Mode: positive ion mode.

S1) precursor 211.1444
strong (>30%): 211.144 [precursor]
medium (5-30%): 90.976 98.060 [C5H8NO+] 127.085 [C6H11N2O+ (loss of C5H8O)]
weak (<5%): 142.866 167.805
Interpretation: Ion formula probably C11H19N2O2+. This scan alone may not settle the call. RT = 8.4 min

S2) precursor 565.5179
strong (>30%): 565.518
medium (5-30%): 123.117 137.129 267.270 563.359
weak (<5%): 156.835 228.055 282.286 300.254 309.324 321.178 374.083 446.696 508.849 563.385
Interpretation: Ion formula probably C36H69O4+. RT = 8.6 min

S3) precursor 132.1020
strong (>30%): 86.095 [C5H12N+ (loss of CH2O2)] 132.102 [precursor]
medium (5-30%): 87.099
Interpretation: Ion C6H14NO2+, likely [M+H]+ of C6H13NO2; structure open. Class: Carboxylic acids and derivatives. This scan alone may not settle the call. RT = 8.6 min.
Chance of each structure for C6H13NO2 [M+H]+: Leucine, CC(C)CC(N)C(=O)O 0.45; Isoleucine, CCC(C)C(N)C(=O)O 0.07; something else 0.48

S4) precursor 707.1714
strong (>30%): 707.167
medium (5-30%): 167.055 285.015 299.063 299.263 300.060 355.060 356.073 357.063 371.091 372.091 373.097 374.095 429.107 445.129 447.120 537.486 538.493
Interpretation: No confident match or formula. RT = 8.7 min

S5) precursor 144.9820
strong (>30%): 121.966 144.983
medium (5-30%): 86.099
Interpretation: Composition C5H2N2NaS+; not identified further. This scan alone may not settle the call. RT = 8.7 min

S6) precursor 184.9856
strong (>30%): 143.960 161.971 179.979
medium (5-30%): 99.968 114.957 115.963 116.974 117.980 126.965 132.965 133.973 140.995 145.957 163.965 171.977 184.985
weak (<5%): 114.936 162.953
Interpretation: Reads as inorganic or metal-containing ion. RT = 9.9 min

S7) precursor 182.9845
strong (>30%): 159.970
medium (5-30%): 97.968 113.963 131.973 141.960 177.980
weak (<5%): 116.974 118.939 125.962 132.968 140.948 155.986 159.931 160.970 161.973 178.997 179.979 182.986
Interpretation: Reads as inorganic or metal-containing ion. RT = 10.0 min

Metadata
Mass spectrometer: maXis
Run type: pooled QC
Data set: Staphylococcus healthy skin isolates
